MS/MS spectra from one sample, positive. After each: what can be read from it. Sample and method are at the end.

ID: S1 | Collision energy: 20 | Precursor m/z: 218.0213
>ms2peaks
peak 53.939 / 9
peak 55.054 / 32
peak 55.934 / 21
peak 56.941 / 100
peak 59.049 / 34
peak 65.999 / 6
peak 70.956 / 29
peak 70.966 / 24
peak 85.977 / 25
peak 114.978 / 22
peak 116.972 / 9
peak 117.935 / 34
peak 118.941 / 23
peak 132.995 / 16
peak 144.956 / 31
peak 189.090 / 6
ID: Likely inorganic or metal-containing ion. Elutes at 1347 s.

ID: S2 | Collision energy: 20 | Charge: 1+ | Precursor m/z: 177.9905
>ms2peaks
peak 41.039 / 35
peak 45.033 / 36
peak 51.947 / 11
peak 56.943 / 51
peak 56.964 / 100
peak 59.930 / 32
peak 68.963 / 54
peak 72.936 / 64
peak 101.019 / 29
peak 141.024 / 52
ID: Likely inorganic or metal-containing ion. Elutes at 1347 s.

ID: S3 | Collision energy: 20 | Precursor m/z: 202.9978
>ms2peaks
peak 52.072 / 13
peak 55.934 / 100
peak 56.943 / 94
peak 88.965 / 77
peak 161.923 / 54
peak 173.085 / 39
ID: Likely inorganic or metal-containing ion. Elutes at 1347 s.

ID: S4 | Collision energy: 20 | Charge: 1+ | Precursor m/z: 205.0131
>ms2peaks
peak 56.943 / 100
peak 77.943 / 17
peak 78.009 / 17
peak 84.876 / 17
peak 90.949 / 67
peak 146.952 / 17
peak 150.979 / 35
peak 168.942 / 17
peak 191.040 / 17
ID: Likely inorganic or metal-containing ion. Elutes at 1347 s.

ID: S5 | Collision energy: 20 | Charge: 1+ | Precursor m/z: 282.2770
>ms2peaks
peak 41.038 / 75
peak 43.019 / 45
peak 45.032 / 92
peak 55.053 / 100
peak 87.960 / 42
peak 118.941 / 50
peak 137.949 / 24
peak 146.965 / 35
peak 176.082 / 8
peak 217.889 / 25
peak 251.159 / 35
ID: The ion is C18H36NO+. This scan alone may not settle the call. Elutes at 1348 s.
Annotated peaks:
- 41.038 C3H5+
- 45.032 C2H5O+
- 55.053 C4H7+

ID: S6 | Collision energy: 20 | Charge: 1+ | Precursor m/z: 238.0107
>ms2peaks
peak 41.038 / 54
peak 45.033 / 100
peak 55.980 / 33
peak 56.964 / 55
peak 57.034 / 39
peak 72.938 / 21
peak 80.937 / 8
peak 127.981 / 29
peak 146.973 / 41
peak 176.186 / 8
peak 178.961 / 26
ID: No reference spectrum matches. No formula scored well. Small ions: 45.033 C2H5O+, 41.038 C3H5+. Elutes at 1348 s.

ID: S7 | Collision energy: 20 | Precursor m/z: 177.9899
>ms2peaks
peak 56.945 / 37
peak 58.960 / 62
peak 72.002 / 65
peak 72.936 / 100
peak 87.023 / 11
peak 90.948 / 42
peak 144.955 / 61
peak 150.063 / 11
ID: Likely inorganic or metal-containing ion. Elutes at 1348 s.

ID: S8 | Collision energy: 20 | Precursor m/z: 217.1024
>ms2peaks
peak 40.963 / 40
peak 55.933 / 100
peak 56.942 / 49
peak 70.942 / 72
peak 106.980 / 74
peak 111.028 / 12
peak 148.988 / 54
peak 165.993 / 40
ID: Likely inorganic or metal-containing ion. This scan alone may not settle the call. Elutes at 1348 s.

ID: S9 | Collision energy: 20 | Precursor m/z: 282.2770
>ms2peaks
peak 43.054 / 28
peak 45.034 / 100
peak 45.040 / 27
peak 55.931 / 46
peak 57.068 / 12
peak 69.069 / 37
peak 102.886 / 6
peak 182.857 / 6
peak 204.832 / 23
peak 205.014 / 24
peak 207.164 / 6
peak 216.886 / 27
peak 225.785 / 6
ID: Best ion formula, uncertain: C18H36NO+. This scan alone may not settle the call. Elutes at 1348 s.
Annotated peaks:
- 43.054 C3H7+
- 45.034 C2H5O+
- 69.069 C5H9+

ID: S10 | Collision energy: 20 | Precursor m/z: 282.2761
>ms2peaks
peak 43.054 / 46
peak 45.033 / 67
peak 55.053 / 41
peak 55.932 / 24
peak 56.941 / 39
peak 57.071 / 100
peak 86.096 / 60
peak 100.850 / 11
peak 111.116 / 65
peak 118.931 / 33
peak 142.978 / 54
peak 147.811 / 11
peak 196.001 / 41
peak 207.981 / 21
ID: The ion is C18H36NO+. This scan alone may not settle the call. Elutes at 1349 s.

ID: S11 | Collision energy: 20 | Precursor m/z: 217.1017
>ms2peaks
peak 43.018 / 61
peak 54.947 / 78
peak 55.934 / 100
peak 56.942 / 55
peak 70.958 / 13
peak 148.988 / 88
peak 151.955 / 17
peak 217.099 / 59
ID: Likely inorganic or metal-containing ion. This scan alone may not settle the call. Elutes at 1349 s.

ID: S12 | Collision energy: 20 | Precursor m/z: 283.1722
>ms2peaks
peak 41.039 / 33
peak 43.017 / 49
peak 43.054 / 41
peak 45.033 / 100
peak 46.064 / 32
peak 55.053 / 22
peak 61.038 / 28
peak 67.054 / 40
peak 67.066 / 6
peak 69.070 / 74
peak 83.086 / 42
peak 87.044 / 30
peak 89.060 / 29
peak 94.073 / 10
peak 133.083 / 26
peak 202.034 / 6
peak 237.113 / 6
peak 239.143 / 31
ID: [M+H]+ of C12H26O7; best candidate, uncertain: Hexaethylene glycol, OCCOCCOCCOCCOCCOCCO. This spectrum alone may not be enough to confirm it. Elutes at 1350 s.
Annotated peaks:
- 41.039 C3H5+
- 43.017 C2H3O+
- 43.054 C3H7+
- 45.033 C2H5O+
- 55.053 C4H7+
- 67.054 C5H7+
- 69.070 C5H9+
- 83.086 C6H11+
- 87.044 C4H7O2+
- 89.060 C4H9O2+
Ranked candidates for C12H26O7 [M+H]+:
- Hexaethylene glycol, OCCOCCOCCOCCOCCOCCO (0.50)
- COCCOCCOCCOCCOCCOCO (0.09)
- other (0.41)

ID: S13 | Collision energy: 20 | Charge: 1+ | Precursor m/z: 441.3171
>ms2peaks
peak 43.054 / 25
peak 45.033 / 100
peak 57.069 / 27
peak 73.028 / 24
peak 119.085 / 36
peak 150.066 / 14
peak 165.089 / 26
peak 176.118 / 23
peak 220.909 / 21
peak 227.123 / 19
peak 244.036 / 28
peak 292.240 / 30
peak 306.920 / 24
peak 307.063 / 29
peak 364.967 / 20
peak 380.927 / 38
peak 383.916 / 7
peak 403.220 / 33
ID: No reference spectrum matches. No formula scored well. Small ions: 119.085 C9H11+, 73.028 C3H5O2+, 45.033 C2H5O+, 43.054 C3H7+. Elutes at 1350 s.

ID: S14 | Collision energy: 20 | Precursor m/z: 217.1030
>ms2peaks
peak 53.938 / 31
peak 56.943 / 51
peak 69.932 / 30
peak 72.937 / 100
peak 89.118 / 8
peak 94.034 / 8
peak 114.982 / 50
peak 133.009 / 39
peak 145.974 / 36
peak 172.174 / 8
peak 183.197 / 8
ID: Likely inorganic or metal-containing ion. This scan alone may not settle the call. Elutes at 1350 s.

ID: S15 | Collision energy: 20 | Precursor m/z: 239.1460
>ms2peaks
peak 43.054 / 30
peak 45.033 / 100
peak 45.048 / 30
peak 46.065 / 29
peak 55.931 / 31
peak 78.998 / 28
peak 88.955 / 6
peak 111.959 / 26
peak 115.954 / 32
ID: The ion is C10H23O6+. This scan alone may not settle the call. Some main peaks are unassigned, so the spectrum may be mixed. Elutes at 1350 s.

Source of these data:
Species: Homo sapiens
Mass spectrometer: Bruker TIMS tof MS
This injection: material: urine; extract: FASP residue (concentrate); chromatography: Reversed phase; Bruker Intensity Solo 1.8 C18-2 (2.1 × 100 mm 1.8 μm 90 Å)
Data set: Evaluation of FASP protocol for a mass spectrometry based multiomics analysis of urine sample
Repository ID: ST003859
